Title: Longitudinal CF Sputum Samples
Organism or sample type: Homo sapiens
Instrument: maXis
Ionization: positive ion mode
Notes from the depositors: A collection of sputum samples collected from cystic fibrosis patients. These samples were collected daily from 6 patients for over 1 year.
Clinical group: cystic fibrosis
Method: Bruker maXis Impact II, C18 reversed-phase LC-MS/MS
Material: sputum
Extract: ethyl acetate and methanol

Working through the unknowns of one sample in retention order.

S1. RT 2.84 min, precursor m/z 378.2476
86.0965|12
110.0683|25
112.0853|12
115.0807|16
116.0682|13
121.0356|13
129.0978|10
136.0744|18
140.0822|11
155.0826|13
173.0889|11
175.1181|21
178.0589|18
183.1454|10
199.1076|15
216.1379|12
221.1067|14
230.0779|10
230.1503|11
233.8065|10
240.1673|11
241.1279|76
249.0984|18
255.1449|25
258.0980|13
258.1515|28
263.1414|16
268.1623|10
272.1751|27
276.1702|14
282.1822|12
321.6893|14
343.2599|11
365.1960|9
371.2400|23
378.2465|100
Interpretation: Small ions: 112.0853 C5H10N3+, 86.0965 C5H12N+. Commonly read as 86.0965 (leucine or isoleucine immonium), though other structures fit.

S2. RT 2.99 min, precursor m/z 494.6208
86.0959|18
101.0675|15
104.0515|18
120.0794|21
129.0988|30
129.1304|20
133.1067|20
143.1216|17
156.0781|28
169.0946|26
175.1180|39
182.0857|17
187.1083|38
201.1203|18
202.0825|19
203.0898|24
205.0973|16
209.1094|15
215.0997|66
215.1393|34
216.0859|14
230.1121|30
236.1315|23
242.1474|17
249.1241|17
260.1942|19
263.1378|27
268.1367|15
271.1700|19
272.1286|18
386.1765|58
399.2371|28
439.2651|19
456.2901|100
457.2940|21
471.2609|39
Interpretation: Small ions: 120.0794 C8H10N+, 86.0959 C5H12N+. Commonly read as 120.0794 (phenylalanine immonium), 86.0959 (leucine or isoleucine immonium), though other structures fit.

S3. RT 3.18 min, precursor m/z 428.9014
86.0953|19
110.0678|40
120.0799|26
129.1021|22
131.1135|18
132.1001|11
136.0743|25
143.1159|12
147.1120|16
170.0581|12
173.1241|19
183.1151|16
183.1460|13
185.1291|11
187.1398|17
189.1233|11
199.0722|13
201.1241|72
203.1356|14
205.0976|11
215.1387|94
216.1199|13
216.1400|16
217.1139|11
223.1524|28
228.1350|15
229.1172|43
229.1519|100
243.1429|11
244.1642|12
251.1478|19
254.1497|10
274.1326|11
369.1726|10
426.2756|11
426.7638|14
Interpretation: Small ions: 129.1021 C6H13N2O+, 120.0799 C8H10N+, 86.0953 C5H12N+. Commonly read as 120.0799 (phenylalanine immonium), 86.0953 (leucine or isoleucine immonium), though other structures fit.

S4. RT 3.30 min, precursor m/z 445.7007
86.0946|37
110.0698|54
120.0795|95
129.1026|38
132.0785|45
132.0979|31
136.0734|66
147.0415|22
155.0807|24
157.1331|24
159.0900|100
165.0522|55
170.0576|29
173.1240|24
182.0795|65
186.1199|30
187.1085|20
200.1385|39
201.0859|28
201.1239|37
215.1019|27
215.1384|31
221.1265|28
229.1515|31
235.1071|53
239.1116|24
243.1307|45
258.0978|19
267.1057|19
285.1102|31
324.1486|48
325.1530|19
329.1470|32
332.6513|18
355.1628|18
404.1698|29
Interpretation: Small ions: 159.0900 C10H11N2+, 157.1331 C8H17N2O+, 120.0795 C8H10N+, 110.0698 C5H8N3+. Commonly read as 159.0900 (tryptophan immonium), 120.0795 (phenylalanine immonium), 110.0698 (histidine immonium), though other structures fit.

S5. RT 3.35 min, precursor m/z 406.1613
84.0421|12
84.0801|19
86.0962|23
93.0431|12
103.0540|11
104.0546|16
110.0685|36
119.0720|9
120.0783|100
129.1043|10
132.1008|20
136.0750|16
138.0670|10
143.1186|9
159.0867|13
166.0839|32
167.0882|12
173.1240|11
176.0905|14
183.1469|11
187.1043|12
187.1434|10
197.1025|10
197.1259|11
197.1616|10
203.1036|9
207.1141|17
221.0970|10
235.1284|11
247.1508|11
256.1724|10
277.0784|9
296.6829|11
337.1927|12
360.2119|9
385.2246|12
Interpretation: Small ions: 136.0750 C8H10NO+, 103.0540 C8H7+, 93.0431 C5H5N2+, 86.0962 C5H12N+, 84.0801 C5H10N+. Commonly read as 136.0750 (tyrosine immonium), 86.0962 (leucine or isoleucine immonium), 84.0801 (lysine or pipecolate immonium), though other structures fit.

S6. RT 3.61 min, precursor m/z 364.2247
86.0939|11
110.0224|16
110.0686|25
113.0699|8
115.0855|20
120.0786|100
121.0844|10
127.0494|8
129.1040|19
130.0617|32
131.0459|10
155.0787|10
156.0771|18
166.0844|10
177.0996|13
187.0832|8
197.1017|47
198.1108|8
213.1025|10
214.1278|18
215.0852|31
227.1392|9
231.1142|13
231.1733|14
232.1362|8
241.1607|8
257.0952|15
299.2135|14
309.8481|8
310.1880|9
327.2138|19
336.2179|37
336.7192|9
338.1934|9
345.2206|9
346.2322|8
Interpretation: Small ions: 115.0855 C5H11N2O+, 113.0699 C5H9N2O+, 110.0224 C5H4NO2+.

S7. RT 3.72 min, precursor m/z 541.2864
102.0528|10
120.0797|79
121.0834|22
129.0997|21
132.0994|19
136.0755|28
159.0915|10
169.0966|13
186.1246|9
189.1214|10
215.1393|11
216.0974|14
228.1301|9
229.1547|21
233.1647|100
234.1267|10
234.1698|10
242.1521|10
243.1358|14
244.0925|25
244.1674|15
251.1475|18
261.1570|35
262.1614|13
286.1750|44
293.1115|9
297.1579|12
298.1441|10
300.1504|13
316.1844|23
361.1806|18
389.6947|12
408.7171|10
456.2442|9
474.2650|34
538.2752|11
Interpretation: Small ions: 136.0755 C8H10NO+, 120.0797 C8H10N+. Commonly read as 136.0755 (tyrosine immonium), 120.0797 (phenylalanine immonium), though other structures fit.

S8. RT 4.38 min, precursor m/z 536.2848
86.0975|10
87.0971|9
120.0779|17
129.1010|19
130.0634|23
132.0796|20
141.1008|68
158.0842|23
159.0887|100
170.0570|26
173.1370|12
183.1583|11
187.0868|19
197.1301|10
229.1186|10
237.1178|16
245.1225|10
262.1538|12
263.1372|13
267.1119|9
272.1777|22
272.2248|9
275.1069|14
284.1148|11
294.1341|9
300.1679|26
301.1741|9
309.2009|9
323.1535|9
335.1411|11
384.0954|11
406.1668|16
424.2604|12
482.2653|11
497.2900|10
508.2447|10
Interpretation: Main product ions: 300.1679 C17H22N3O2+, 141.1008 C7H13N2O+. Best ion formula, uncertain: C29H38N5O5+. Confidence 0.65.

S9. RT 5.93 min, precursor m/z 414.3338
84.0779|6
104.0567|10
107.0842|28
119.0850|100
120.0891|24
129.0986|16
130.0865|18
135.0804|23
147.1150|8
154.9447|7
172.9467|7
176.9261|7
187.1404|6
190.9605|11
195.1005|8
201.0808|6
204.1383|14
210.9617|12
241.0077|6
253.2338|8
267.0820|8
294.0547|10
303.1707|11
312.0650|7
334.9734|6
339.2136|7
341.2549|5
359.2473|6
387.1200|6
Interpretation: Small ions: 147.1150 C11H15+, 119.0850 C9H11+, 107.0842 C8H11+.

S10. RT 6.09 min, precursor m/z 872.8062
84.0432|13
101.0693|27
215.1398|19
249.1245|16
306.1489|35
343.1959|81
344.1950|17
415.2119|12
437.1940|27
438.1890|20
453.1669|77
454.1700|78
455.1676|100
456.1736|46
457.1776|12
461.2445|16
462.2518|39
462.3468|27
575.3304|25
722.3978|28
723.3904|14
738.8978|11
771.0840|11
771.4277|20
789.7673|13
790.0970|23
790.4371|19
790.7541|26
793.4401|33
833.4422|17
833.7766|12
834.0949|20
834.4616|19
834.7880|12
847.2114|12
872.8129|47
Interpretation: Small ions: 101.0693 C4H9N2O+, 84.0432 C4H6NO+.

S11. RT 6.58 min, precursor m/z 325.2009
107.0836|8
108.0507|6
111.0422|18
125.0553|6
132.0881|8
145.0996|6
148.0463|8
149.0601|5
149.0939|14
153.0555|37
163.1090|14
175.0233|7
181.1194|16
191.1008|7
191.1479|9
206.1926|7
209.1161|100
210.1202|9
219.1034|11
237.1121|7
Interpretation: Best ion formula, uncertain: C18H29O5+. A better scan would help confirm this. Confidence 0.73.

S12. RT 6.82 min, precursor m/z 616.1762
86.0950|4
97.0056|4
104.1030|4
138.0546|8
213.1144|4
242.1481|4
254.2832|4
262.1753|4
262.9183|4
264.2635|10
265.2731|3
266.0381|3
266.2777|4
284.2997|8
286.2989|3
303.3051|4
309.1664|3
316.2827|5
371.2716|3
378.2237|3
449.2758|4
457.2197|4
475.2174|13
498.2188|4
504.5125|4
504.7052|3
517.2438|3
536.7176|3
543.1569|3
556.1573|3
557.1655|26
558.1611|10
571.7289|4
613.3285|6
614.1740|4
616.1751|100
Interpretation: Small ions: 138.0546 C7H8NO2+, 86.0950 C5H12N+. Commonly read as 86.0950 (leucine or isoleucine immonium), though other structures fit.

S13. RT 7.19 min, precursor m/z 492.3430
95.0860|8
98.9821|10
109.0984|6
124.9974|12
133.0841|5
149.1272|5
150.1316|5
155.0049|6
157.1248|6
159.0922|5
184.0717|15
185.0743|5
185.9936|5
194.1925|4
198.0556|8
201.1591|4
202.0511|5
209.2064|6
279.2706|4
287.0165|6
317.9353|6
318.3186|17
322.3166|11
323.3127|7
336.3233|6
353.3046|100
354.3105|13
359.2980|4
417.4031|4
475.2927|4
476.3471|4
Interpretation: The ion is C25H51NO6P+. A better scan would help confirm this.

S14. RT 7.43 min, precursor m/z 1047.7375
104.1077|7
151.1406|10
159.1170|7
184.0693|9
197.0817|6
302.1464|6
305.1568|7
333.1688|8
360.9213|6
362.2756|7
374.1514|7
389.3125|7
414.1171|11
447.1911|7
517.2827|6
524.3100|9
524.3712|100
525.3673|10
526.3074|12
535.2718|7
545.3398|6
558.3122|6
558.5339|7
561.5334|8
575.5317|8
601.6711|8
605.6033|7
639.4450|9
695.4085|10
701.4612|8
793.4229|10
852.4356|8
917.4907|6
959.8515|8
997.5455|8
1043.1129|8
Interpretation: The ion is C52H109N2O14P2+. A better scan would help confirm this. Much of the strong signal is not assigned to this ion.

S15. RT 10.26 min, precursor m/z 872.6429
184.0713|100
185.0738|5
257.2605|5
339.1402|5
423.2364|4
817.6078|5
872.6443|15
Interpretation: Best ion formula, uncertain: C50H92NNaO7P+. Another ion of the same compound would help confirm this. Confidence 0.56.

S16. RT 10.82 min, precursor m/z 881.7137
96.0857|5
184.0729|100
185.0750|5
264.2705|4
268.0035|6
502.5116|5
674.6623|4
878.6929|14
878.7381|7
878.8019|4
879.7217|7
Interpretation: Best ion formula, uncertain: C51H98N2O7P+. A better scan would help confirm this. Confidence 0.54.
